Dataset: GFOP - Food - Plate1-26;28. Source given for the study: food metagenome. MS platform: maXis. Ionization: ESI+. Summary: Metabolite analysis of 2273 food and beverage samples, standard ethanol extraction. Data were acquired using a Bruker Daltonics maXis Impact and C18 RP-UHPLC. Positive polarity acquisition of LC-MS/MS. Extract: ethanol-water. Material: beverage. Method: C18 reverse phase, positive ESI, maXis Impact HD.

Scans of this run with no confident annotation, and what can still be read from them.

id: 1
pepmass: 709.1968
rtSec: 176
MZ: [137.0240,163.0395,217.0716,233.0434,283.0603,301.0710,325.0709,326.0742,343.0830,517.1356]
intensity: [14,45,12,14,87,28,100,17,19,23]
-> Ion C32H37O18+, likely [M+H]+ of C32H36O18; structure open.

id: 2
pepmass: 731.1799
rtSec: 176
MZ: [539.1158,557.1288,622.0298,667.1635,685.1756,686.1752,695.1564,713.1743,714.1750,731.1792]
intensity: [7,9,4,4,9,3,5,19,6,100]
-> Ion C32H36NaO18+, likely [M+Na]+ of C32H36O18; structure open.
Chance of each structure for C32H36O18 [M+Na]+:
O=C(OC1CC(O)(C(=O)O)CC(O)C1O)C1C(C(=O)OC2CC(O)(C(=O)O)CC(O)C2O)C(c2ccc(O)c(O)c2)C1c1ccc(O)c(O)c1 (0.48)
other (0.52)

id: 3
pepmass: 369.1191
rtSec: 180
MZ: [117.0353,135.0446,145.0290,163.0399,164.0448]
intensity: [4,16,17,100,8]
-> Ion C17H21O9+, likely [M+H]+ of C17H20O9; structure open.
Chance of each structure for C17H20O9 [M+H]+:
Methyl chlorogenate, COC(=O)C1(O)CC(O)C(O)C(OC(=O)C=Cc2ccc(O)c(O)c2)C1 (0.30)
Methyl-4-O-caffeoylquinate, COC(=O)C1(O)CC(O)C(OC(=O)C=Cc2ccc(O)c(O)c2)C(O)C1 (0.11)
3-O-caffeoyl-1-methylquinic acid, COC1(C(=O)O)CC(O)C(O)C(OC(=O)C=Cc2ccc(O)c(O)c2)C1 (0.07)
COC1(C(=O)O)CC(O)C(OC(=O)C=Cc2ccc(O)c(O)c2)C(O)C1 (0.03)
COC1(C(=O)O)CCC(OC(=O)C=Cc2ccc(O)c(O)c2)C(O)C1O (0.03)
other (0.46)

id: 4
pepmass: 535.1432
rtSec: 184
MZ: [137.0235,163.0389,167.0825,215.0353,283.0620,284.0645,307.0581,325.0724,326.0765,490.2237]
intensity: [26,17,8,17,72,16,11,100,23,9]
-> Best ion formula, uncertain: C25H27O13+.

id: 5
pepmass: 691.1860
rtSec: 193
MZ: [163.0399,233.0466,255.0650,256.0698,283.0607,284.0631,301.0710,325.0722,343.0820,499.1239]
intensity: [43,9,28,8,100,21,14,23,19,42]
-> Best ion formula, uncertain: C32H35O17+.

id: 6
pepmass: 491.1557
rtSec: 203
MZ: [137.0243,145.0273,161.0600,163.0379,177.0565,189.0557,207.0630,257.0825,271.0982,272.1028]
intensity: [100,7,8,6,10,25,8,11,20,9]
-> Best ion formula, uncertain: C23H24N4NaO7+. Another ion of the same compound would help confirm this.

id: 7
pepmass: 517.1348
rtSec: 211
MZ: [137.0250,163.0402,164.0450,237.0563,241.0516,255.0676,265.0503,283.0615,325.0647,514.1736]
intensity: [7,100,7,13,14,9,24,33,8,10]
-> [M+H]+ of C25H24O12; a weak lead is Isochlorogenic acid A, O=C(C=Cc1ccc(O)c(O)c1)OC1CC(O)(C(=O)O)CC(OC(=O)C=Cc2ccc(O)c(O)c2)C1O or something close to it.
Chance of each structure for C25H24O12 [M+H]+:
O=C(C=Cc1ccc2c(c1)OC(=O)CC(c1ccc(O)c(O)c1)O2)OC1CC(O)(C(=O)O)CC(O)C1O (in silico) (0.08)
Cynarin, O=C(C=Cc1ccc(O)c(O)c1)OC1CC(OC(=O)C=Cc2ccc(O)c(O)c2)(C(=O)O)CC(O)C1O (0.07)
3,4-di-O-caffeoylquinic acid, O=C(C=Cc1ccc(O)c(O)c1)OC1CC(O)(C(=O)O)CC(O)C1OC(=O)C=Cc1ccc(O)c(O)c1 (0.06)
Isochlorogenic acid A, O=C(C=Cc1ccc(O)c(O)c1)OC1CC(O)(C(=O)O)CC(OC(=O)C=Cc2ccc(O)c(O)c2)C1O (0.05)
other (0.74)

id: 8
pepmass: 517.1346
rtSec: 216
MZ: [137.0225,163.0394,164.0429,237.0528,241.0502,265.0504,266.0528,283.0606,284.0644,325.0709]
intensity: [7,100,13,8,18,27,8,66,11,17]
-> [M+H]+ of C25H24O12; a weak lead is Isochlorogenic acid A, O=C(C=Cc1ccc(O)c(O)c1)OC1CC(O)(C(=O)O)CC(OC(=O)C=Cc2ccc(O)c(O)c2)C1O or something close to it.
Chance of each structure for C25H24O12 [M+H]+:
O=C(C=Cc1ccc2c(c1)OC(=O)CC(c1ccc(O)c(O)c1)O2)OC1CC(O)(C(=O)O)CC(O)C1O (in silico) (0.08)
Cynarin, O=C(C=Cc1ccc(O)c(O)c1)OC1CC(OC(=O)C=Cc2ccc(O)c(O)c2)(C(=O)O)CC(O)C1O (0.07)
3,4-di-O-caffeoylquinic acid, O=C(C=Cc1ccc(O)c(O)c1)OC1CC(O)(C(=O)O)CC(O)C1OC(=O)C=Cc1ccc(O)c(O)c1 (0.06)
Isochlorogenic acid A, O=C(C=Cc1ccc(O)c(O)c1)OC1CC(O)(C(=O)O)CC(OC(=O)C=Cc2ccc(O)c(O)c2)C1O (0.05)
other (0.74)

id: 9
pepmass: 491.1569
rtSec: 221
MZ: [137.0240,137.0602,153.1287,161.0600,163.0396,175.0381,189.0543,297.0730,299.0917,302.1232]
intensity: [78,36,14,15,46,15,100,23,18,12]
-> Composition C24H27O11+; not identified further.

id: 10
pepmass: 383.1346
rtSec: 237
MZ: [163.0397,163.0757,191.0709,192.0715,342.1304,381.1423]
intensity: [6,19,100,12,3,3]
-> Best ion formula, uncertain: C18H23O9+.
Chance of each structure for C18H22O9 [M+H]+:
COc1ccc(C=CC(=O)OC2CC(O)(C(=O)O)CC(O)C2O)cc1OC (in silico) (0.09)
COc1ccc(C=CC(=O)OC2C(O)CC(O)(C(=O)O)CC2O)cc1OC (in silico) (0.05)
other (0.86)

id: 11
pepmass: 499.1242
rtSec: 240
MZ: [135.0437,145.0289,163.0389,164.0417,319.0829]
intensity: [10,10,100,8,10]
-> [M+H-H2O]+ of C25H24O12; best candidate, uncertain: Isochlorogenic acid A, O=C(C=Cc1ccc(O)c(O)c1)OC1CC(O)(C(=O)O)CC(OC(=O)C=Cc2ccc(O)c(O)c2)C1O.
Chance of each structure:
Isochlorogenic acid A, O=C(C=Cc1ccc(O)c(O)c1)OC1CC(O)(C(=O)O)CC(OC(=O)C=Cc2ccc(O)c(O)c2)C1O as [M+H-H2O]+ (0.64)
3,4-di-O-caffeoylquinic acid, O=C(C=Cc1ccc(O)c(O)c1)OC1CC(O)(C(=O)O)CC(O)C1OC(=O)C=Cc1ccc(O)c(O)c1 as [M+H-H2O]+ (0.06)
Cynarin, O=C(C=Cc1ccc(O)c(O)c1)OC1CC(OC(=O)C=Cc2ccc(O)c(O)c2)(C(=O)O)CC(O)C1O as [M+H-H2O]+ (0.06)
3,4-Dicaffeoyl-1,5-quinolactone, O=C(C=Cc1ccc(O)c(O)c1)OC1CC2(O)CC(OC2=O)C1OC(=O)C=Cc1ccc(O)c(O)c1 as [M+H]+ (0.05)
other (0.19)

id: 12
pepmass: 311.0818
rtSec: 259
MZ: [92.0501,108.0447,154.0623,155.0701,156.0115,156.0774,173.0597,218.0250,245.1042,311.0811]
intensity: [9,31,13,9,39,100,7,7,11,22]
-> [M+H]+ of C12H14N4O4S, probably Sulfadimethoxine, COc1cc(NS(=O)(=O)c2ccc(N)cc2)nc(OC)n1.
Chance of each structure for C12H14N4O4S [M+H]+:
Sulfadimethoxine, COc1cc(NS(=O)(=O)c2ccc(N)cc2)nc(OC)n1 (0.79)
sulphamoprine, COc1cc(OC)nc(NS(=O)(=O)c2ccc(N)cc2)n1 (0.09)
Sulfadoxine, COc1ncnc(NS(=O)(=O)c2ccc(N)cc2)c1OC (0.05)
other (0.07)

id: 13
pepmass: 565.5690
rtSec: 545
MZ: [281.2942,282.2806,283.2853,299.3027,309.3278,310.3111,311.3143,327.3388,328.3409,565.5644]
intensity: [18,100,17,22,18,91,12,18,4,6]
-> [M+H]+ of C36H72N2O2; probably N-[2-(hexadecanoylamino)ethyl]octadecanamide, CCCCCCCCCCCCCCCCCC(=O)NCCNC(=O)CCCCCCCCCCCCCCC or a near isomer. Likely class: Fatty Acyls.
Chance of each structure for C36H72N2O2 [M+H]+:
N-[2-(hexadecanoylamino)ethyl]octadecanamide, CCCCCCCCCCCCCCCCCC(=O)NCCNC(=O)CCCCCCCCCCCCCCC (0.73)
other (0.27)

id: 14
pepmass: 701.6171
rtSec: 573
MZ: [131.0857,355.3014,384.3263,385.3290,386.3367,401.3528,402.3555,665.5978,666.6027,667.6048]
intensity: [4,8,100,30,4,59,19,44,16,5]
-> Best ion formula, uncertain: C44H81N2O4+.
Chance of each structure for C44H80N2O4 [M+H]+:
CCCCCCC(O)CCCCCCCCCCC(=O)NCc1cccc(CNC(=O)CCCCCCCCCCC(O)CCCCCC)c1 (0.28)
CCCCCCC(O)CCCCCCCCCCC(=O)NCc1ccc(CNC(=O)CCCCCCCCCCC(O)CCCCCC)cc1 (0.17)
CCCCCCCC(O)CCCCCCCCCC(=O)NCc1cccc(CNC(=O)CCCCCCCCCC(O)CCCCCCC)c1 (0.03)
other (0.52)

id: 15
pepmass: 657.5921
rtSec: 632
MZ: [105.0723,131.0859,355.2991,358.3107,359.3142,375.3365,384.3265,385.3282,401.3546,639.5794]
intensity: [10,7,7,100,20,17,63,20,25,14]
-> Best ion formula, uncertain: C42H77N2O3+.

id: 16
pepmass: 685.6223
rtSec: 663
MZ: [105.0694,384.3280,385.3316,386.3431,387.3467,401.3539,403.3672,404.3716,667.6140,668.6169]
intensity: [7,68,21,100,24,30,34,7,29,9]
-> Best ion formula, uncertain: C44H81N2O3+.
Chance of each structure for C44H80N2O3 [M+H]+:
CCCCCCCCCCCCCCCCCC(=O)NCc1cccc(CNC(=O)CCCCCCCCCCC(O)CCCCCC)c1 (0.26)
other (0.74)

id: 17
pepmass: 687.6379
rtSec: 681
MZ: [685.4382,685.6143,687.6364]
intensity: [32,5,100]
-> Composition C42H84N2NaO3+; not identified further. Another ion of the same compound would help confirm this.

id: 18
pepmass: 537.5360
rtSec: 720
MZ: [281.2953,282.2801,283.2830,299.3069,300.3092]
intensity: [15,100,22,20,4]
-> [M+H]+ of C34H68N2O2; a weak lead is N-[2-(hexadecanoylamino)ethyl]hexadecanamide, CCCCCCCCCCCCCCCC(=O)NCCNC(=O)CCCCCCCCCCCCCCC or something close to it.
Chance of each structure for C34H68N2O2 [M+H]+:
N-[2-(hexadecanoylamino)ethyl]hexadecanamide, CCCCCCCCCCCCCCCC(=O)NCCNC(=O)CCCCCCCCCCCCCCC (0.68)
other (0.32)

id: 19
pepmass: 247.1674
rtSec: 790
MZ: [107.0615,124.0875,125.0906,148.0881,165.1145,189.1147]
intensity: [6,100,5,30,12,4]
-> Best ion formula, uncertain: C12H19N6+.

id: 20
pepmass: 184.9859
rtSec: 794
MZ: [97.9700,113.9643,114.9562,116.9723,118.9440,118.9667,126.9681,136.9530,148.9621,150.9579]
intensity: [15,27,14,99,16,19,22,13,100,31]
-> Likely inorganic or metal-containing ion.
